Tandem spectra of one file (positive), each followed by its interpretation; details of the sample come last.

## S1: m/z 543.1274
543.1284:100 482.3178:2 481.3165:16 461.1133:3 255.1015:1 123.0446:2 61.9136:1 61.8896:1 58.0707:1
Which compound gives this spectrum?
Composition C25H28KO11+; not identified further. Another ion of the same compound would help confirm this. It comes off at 945 s.

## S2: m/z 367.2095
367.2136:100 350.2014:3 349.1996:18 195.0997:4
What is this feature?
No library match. Ranked ion formulas (unconfirmed): C18H32NaO6+ 0.31. Losses from the precursor: H2O to 349.1996. It comes off at 950 s.

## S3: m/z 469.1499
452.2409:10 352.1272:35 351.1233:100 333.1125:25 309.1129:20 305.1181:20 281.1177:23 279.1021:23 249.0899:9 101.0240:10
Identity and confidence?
Ion C25H25O9+, likely [M+H]+ of C25H24O9; structure open. It comes off at 945 s.

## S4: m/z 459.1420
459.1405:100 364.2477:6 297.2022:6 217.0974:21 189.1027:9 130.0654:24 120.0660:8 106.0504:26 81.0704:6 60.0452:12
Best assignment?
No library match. No confident formula. Fragments with one fitting formula: 130.0654 C9H8N+, 120.0660 C4H10NO3+, 106.0504 C3H8NO3+, 81.0704 C6H9+. It comes off at 942 s.

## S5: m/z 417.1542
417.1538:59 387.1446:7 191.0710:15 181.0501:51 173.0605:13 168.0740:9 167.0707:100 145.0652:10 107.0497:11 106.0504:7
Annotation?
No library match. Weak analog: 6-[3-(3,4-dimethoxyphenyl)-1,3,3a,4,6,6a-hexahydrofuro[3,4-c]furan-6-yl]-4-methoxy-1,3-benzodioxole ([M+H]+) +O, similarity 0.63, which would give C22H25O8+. No confident formula. Fragments with one fitting formula: 145.0652 C10H9O+, 107.0497 C7H7O+, 106.0504 C3H8NO3+. It comes off at 943 s.

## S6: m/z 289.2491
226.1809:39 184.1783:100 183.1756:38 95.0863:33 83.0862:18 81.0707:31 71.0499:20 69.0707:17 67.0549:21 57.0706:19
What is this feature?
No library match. No confident formula. Fragments with one fitting formula: 95.0863 C7H11+, 83.0862 C6H11+, 81.0707 C6H9+, 71.0499 C4H7O+, 69.0707 C5H9+, 67.0549 C5H7+, 57.0706 C4H9+. It comes off at 948 s.

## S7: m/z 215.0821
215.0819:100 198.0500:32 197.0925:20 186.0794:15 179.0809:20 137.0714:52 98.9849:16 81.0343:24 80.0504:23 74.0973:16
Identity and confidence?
Composition C12H11N2O2+; not identified further. It comes off at 942 s.

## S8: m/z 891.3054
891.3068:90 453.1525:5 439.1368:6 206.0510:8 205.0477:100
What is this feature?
Ion C44H52NaO18+, likely [M+Na]+ of C44H52O18; structure open. Confidence 0.81. It comes off at 942 s.
Assigned peaks: 205.0477 C9H10NaO4+; 891.3068 C44H52NaO18+ precursor
Possible structures for C44H52O18 [M+Na]+ (probability): COc1cc(C(=O)C(CO)Oc2c(OC)cc(C3OCC4C(c5cc(OC)c(OC(CO)C(O)c6cc(OC)c(O)c(OC)c6)c(OC)c5)OCC34)cc2OC)cc(OC)c1O (in silico) (0.14); COc1cc(C(=O)C(CO)Oc2c(OC)cc(C(O)C(CO)Oc3c(OC)cc(C4OCC5C(c6cc(OC)c(O)c(OC)c6)OCC45)cc3OC)cc2OC)cc(OC)c1O (in silico) (0.04); not listed (0.82)

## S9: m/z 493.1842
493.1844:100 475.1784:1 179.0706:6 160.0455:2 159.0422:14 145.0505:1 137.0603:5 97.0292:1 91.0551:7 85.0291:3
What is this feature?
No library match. No confident formula. Fragments with one fitting formula: 145.0505 C6H9O4+, 97.0292 C5H5O2+, 91.0551 C7H7+, 85.0291 C4H5O2+. It comes off at 944 s.

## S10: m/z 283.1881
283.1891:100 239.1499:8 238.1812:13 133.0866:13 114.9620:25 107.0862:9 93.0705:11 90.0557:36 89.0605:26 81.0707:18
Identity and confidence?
Ion formula probably C14H28NaO4+. Confidence 0.79. It comes off at 941 s.
Assigned peaks: 81.0707 C6H9+; 93.0705 C7H9+; 107.0862 C8H11+; 283.1891 C14H28NaO4+ precursor

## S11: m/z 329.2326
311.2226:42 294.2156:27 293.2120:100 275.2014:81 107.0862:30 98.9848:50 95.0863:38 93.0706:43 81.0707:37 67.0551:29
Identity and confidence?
Tentatively the lipid FA 18:2;O3 (C18H32O5, [M+H]+). Confidence 0.55. It comes off at 950 s.
Assigned peaks: 67.0551 C5H7+; 81.0707 C6H9+; 93.0706 C7H9+; 95.0863 C7H11+; 107.0862 C8H11+; 275.2014 C18H27O2+; 293.2120 C18H29O3+; 311.2226 C18H31O4+

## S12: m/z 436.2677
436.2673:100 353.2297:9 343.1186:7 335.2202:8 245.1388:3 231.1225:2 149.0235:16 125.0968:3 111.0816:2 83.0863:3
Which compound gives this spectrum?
Ion formula probably C22H39NNaO6+. Confidence 0.78. It comes off at 949 s.
Assigned peaks: 83.0863 C6H11+; 111.0816 C7H11O+; 125.0968 C8H13O+; 149.0235 C8H5O3+; 231.1225 C9H20NaO5+; 245.1388 C12H21O5+; 335.2202 C18H32NaO4+; 436.2673 C22H39NNaO6+ precursor
Possible structures for C22H39NO6 [M+Na]+ (probability): CCCCCCCCCCC(=O)CCCCCCC(=O)NC(CC(=O)O)C(=O)O (in silico) (0.04); CCCCCCCCC(=O)CCCCCCCCC(=O)NC(CC(=O)O)C(=O)O (in silico) (0.04); CCCCCCCCCC(=O)CCCCCCCC(=O)NC(CC(=O)O)C(=O)O (in silico) (0.03); not listed (0.89)

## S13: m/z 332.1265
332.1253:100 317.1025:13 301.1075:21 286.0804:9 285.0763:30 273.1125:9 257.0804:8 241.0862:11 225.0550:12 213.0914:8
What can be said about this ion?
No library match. No confident formula. It comes off at 951 s.

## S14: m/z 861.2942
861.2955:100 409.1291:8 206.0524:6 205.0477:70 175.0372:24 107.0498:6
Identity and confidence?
Ion formula probably C43H50NaO17+. Confidence 0.65. It comes off at 951 s.
Assigned peaks: 107.0498 C7H7O+; 175.0372 C8H8NaO3+; 205.0477 C9H10NaO4+; 861.2955 C43H50NaO17+ precursor
Possible structures for C43H50O17 [M+Na]+ (probability): COc1cc(C(O)C(CO)Oc2c(OC)cc(C(O)C(CO)Oc3c(OC)cc(C4Oc5c(OC)cc(C=CC=O)cc5C4CO)cc3OC)cc2OC)cc(OC)c1O (in silico) (0.13); not listed (0.87)

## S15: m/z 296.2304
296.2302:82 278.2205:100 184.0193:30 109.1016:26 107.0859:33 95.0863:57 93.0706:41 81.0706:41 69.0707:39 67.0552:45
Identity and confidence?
Composition C18H31O3+; not identified further. What was isolated is the M+1 isotope of that ion. Confidence 0.98. It comes off at 952 s.

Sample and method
Species: Cyrtopodium glutiniferum
Mass spectrometer: Q Exactive Plus
Preparation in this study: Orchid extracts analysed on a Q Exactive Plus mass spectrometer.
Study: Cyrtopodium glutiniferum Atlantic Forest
